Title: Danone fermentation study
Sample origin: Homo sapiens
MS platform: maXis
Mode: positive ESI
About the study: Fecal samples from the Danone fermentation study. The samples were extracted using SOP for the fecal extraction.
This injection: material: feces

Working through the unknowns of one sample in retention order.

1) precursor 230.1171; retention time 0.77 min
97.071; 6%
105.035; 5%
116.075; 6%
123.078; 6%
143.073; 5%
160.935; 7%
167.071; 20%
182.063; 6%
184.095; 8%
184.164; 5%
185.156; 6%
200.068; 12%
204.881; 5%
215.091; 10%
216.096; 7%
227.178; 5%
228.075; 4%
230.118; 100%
Tentative composition C14H16NO2+.

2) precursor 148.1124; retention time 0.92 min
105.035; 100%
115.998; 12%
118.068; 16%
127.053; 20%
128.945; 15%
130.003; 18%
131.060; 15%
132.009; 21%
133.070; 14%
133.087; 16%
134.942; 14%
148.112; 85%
Tentative composition C10H14N+. This scan alone may not settle the call. Some main peaks are unassigned, so the spectrum may be mixed.

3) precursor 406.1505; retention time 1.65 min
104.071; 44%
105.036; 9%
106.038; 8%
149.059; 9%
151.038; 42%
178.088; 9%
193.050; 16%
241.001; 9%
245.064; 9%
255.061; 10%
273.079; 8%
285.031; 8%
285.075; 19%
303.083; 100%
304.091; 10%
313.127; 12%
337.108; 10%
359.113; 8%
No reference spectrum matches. No formula scored well. Small ions: 104.071 C4H10NO2+.

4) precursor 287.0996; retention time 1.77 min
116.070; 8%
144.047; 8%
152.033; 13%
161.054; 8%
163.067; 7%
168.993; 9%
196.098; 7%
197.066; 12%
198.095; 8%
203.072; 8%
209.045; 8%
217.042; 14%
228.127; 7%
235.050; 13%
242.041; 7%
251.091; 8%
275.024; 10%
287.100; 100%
Tentative composition C13H16N2NaO4+. This scan alone may not settle the call.

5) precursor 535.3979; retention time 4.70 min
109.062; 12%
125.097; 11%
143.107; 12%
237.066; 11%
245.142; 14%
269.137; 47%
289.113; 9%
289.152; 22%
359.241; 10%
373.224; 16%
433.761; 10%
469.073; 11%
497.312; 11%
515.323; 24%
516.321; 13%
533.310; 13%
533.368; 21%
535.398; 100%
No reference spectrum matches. No formula scored well. Small ions: 143.107 C8H15O2+, 125.097 C8H13O+.

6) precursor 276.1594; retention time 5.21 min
79.054; 10% C6H7+ (loss of C10H15NO3)
81.066; 6%
99.079; 12%
105.033; 66% C7H5O+ (loss of C9H17NO2)
106.036; 7%
121.103; 8%
123.120; 6%
147.115; 9%
154.123; 24% C9H16NO+ (loss of C7H6O2)
161.123; 7%
167.113; 7%
198.145; 9%
205.084; 8%
221.083; 6%
248.126; 9%
259.204; 7%
261.186; 6%
276.159; 100% C16H22NO3+ (precursor)
Likely formula C16H21NO3 ([M+H]+, ion C16H22NO3+). (p = 0.80)

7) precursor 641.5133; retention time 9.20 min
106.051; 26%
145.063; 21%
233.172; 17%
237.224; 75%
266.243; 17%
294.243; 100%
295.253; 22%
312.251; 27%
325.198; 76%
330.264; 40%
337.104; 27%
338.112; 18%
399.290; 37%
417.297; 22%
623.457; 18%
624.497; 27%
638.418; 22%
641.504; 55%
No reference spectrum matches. No formula scored well. Small ions: 106.051 C3H8NO3+.

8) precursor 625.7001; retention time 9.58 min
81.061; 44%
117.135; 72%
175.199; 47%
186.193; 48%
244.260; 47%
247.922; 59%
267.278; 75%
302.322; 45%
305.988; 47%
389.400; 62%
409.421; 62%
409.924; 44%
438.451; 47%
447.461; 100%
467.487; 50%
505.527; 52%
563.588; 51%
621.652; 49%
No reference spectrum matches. No formula scored well.

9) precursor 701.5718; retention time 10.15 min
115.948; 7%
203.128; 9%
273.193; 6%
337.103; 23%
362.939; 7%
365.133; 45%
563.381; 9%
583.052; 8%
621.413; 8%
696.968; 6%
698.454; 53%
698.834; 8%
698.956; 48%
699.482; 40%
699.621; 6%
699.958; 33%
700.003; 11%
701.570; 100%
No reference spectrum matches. No formula scored well.

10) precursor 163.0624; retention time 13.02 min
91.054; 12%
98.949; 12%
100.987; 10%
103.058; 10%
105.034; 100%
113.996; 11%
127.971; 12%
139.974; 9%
Tentative composition C7H7N4O+. This scan alone may not settle the call.
